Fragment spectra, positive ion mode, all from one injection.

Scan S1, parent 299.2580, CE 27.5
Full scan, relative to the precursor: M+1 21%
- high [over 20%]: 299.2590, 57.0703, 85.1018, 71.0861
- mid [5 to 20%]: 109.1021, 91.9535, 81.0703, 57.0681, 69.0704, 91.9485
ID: Probably MG 15:0, C18H36O4, as [M+H-H2O]+. Retention time: 13.5 min.

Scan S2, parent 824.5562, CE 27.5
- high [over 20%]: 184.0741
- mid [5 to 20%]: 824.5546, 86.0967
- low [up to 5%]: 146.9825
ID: Probably PC 36:2, C44H84NO8P, as [M+K]+. Another ion of the same compound would help confirm this. The spectrum may be mixed. Retention time: 14.1 min.

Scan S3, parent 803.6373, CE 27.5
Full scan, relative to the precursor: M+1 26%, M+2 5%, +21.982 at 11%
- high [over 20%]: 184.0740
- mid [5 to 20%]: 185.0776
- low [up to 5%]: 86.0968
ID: Lipid PC 37:1 (C45H88NO8P, [M+H]+); chains and positions are not fixed. What was isolated is the M+1 isotope of that ion. Retention time: 14.3 min.

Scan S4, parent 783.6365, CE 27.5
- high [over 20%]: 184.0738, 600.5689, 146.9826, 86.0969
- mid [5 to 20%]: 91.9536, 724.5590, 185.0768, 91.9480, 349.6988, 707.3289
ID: Best ion formula, uncertain: C43H89N2NaO6P+. Another ion of the same compound would help confirm this. The spectrum may be mixed. Retention time: 13.7 min.

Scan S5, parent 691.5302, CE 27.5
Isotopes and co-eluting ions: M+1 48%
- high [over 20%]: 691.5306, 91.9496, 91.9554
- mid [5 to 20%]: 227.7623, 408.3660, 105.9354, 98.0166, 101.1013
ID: Likely inorganic or metal-containing ion. Retention time: 14.1 min.

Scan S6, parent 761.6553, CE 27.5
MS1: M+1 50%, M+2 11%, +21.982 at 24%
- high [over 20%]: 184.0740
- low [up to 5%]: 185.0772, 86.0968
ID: C43H90N2O6P+; most likely C43H89N2O6P as [M+H]+. No structure assigned. Retention time: 13.7 min.

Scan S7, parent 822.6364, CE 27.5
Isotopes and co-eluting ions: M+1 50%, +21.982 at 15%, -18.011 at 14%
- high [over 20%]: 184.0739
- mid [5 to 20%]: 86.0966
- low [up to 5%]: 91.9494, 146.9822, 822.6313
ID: Probably PC O-40:5, C48H88NO7P, as [M+H]+. Retention time: 13.7 min.

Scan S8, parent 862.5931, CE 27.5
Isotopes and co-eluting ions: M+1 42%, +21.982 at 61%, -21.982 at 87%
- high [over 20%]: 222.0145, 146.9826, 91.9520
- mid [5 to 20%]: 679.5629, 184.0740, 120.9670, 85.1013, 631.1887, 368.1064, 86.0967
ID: Best ion formula, uncertain: C47H86NNaO9P+. Another ion of the same compound would help confirm this. Retention time: 14.4 min.

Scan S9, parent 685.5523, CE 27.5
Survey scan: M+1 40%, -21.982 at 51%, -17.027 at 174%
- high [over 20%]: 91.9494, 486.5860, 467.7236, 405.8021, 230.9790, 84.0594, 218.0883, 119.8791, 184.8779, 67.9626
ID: Likely inorganic or metal-containing ion. Retention time: 13.7 min.

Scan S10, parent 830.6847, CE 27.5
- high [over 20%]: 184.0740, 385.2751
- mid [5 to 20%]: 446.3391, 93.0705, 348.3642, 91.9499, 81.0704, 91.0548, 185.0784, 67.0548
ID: Low-mass fragments fit 93.0705 C7H9+, 91.0548 C7H7+, 81.0704 C6H9+, 67.0548 C5H7+. The spectrum may be mixed. Retention time: 14.1 min.

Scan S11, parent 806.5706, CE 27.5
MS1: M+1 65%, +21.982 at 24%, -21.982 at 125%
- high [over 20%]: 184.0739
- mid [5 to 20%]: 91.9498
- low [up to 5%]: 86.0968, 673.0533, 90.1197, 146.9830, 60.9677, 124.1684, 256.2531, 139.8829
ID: Main product ions: 184.0739 C5H15NO4P+, 86.0968 C5H12N+. C46H81NO8P+; most likely C46H80NO8P as [M+H]+. No structure assigned. Likely class: Glycerophospholipids. Retention time: 13.9 min.

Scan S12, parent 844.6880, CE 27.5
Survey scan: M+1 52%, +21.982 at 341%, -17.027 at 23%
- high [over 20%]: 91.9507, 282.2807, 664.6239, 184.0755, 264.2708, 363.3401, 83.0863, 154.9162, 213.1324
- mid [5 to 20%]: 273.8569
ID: Losses from the precursor: C6H12O6 to 664.6239. Best ion formula, uncertain: C48H94NO10+. Retention time: 14.0 min.

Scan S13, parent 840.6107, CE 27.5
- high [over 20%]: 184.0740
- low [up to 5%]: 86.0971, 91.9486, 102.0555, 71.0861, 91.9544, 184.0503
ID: Best ion formula, uncertain: C45H88NNaO9P+. Another ion of the same compound would help confirm this. The spectrum may be mixed. Retention time: 14.4 min.

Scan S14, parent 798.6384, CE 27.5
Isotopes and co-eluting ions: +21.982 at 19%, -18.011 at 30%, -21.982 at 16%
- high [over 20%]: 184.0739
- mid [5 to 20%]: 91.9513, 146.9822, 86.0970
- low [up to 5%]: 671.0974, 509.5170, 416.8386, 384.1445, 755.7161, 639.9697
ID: Fragment formulas: 184.0739 C5H15NO4P+, 86.0970 C5H12N+. C46H89NO7P+; most likely C46H88NO7P as [M+H]+. No structure assigned. Retention time: 14.3 min.

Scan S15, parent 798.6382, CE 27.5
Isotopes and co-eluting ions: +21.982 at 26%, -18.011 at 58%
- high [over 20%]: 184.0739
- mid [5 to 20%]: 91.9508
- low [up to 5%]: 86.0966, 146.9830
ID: Assigned ions: 184.0739 C5H15NO4P+, 86.0966 C5H12N+. C46H89NO7P+; most likely C46H88NO7P as [M+H]+. No structure assigned. Retention time: 13.9 min.

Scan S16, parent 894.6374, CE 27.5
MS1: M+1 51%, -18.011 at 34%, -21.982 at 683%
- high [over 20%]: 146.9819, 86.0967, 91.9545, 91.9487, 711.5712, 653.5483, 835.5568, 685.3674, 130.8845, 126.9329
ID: Probably PC O-44:8, C52H90NO7P, as [M+Na]+. Another ion of the same compound would help confirm this. Retention time: 13.6 min.

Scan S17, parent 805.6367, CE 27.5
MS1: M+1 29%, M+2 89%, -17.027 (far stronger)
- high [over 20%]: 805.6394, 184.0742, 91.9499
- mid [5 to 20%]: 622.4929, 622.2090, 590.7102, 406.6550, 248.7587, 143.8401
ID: Best ion formula, uncertain: C44H90N2O8P+. Another ion of the same compound would help confirm this. Retention time: 13.9 min.

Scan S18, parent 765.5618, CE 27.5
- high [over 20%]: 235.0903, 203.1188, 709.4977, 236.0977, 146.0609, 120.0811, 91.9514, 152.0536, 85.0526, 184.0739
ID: Losses from the precursor: C4H8 to 709.4977. Low-mass fragments fit 120.0811 C8H10N+. Often a marker: 120.0811 (phenylalanine immonium); isomers are possible. Retention time: 13.7 min.

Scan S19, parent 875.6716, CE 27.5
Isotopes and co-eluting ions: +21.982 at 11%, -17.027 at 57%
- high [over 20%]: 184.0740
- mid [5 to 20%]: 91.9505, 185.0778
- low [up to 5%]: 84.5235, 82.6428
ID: Probably PC O-44:7, C52H92NO7P, as [M+H]+. What was isolated is the M+1 isotope of that ion. Retention time: 14.4 min.

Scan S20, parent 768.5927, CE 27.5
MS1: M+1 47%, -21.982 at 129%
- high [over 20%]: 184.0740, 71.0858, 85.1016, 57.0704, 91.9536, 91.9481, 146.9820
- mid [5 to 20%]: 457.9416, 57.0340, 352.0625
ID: Low-mass fragments fit 85.1016 C6H13+, 71.0858 C5H11+, 57.0704 C4H9+, 57.0340 C3H5O+. Retention time: 14.1 min.

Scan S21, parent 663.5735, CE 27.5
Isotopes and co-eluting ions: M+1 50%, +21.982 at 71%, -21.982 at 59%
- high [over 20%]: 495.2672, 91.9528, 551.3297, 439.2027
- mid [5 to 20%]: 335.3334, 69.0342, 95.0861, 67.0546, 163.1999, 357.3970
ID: Best ion formula, uncertain: C41H76NO5+. What was isolated is the M+1 isotope of that ion. Retention time: 14.2 min.

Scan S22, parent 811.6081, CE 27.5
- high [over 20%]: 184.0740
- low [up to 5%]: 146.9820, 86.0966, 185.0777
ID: Best ion formula, uncertain: C44H86NNaO8P+. What was isolated is the M+1 isotope of that ion. The spectrum may be mixed. Retention time: 13.8 min.

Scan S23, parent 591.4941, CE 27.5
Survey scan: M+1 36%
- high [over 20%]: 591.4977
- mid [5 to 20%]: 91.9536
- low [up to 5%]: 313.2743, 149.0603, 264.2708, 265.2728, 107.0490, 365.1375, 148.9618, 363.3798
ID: The ion is C35H68NaO5+. This scan alone may not settle the call. Retention time: 14.5 min.

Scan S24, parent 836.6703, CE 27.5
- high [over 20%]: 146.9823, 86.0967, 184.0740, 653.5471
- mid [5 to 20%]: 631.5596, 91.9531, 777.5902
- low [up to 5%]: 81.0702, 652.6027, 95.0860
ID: Probably SM 42:2;O2, C47H93N2O6P, as [M+Na]+. What was isolated is the M+1 isotope of that ion. The spectrum may be mixed. Retention time: 14.0 min.

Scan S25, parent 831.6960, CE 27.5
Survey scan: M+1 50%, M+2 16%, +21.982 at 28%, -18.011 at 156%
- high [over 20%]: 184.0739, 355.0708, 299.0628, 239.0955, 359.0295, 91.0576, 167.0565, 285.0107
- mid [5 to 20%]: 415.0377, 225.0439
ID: Likely siloxane background ion. Retention time: 14.4 min.

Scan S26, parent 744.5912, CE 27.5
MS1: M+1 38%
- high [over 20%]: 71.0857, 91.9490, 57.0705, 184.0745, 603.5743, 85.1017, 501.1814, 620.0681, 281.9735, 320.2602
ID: Losses from the precursor: C2H8NO4P to 603.5743. Best ion formula, uncertain: C42H83NO7P+. Retention time: 14.5 min.

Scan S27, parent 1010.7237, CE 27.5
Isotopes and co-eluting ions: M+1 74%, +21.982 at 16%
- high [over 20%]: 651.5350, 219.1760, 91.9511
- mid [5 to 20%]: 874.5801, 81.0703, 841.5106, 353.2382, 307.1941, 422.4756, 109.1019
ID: Low-mass fragments fit 109.1019 C8H13+, 81.0703 C6H9+. Retention time: 14.1 min.

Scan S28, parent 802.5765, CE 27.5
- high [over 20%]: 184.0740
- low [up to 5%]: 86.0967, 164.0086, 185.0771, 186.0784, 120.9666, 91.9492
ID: Best ion formula, uncertain: C45H82NNaO7P+. Another ion of the same compound would help confirm this. The spectrum may be mixed. Retention time: 14.0 min.

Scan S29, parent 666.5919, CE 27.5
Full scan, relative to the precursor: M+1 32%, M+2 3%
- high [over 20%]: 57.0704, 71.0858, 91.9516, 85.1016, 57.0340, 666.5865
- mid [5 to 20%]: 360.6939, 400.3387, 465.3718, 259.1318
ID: Low-mass fragments fit 85.1016 C6H13+, 71.0858 C5H11+, 57.0704 C4H9+, 57.0340 C3H5O+. Retention time: 13.7 min.

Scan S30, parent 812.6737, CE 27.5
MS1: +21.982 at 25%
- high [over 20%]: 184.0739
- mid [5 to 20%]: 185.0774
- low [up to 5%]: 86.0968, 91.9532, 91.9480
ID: Probably SM 42:3;O2, C47H91N2O6P, as [M+H]+. What was isolated is the M+1 isotope of that ion. Retention time: 14.0 min.

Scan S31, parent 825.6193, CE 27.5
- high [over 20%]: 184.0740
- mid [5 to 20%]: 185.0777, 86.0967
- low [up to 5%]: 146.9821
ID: Best ion formula, uncertain: C47H87NO8P+. The spectrum may be mixed. Retention time: 14.2 min.

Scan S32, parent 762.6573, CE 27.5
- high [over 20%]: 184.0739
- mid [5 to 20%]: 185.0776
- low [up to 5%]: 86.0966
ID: Probably SM 38:0;O2, C43H89N2O6P, as [M+H]+. What was isolated is the M+1 isotope of that ion. The spectrum may be mixed. Retention time: 13.8 min.

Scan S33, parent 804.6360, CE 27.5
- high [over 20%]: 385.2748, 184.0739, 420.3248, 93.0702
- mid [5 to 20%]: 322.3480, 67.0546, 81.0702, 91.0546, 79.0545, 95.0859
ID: Probably PC 37:1, C45H88NO8P, as [M+H]+. What was isolated is the M+2 isotope of that ion. The spectrum may be mixed. Retention time: 14.3 min.

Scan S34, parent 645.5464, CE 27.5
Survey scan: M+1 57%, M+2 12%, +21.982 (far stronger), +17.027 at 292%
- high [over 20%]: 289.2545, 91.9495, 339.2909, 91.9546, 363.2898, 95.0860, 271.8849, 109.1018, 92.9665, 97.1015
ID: Peaks explained: 363.2898 C23H39O3+, 339.2909 C21H39O3+, 289.2545 C20H33O+, 109.1018 C8H13+, 97.1015 C7H13+, 95.0860 C7H11+. C41H73O5+; most likely C41H72O5 as [M+H]+. No structure assigned. Likely class: Glycerolipids. Retention time: 13.5 min.

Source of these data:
Organism or sample type: Mus musculus
Mass spectrometer: Thermo Q Exactive Orbitrap
Material: blood plasma
Treatment: dimethyl fumarate
Medium: control diet
Run details: chromatography: Reversed phase; Thermo Acclaim C30 (150 x 2.1mm,3um); sample source: Plasma; diet: ctrl
Title: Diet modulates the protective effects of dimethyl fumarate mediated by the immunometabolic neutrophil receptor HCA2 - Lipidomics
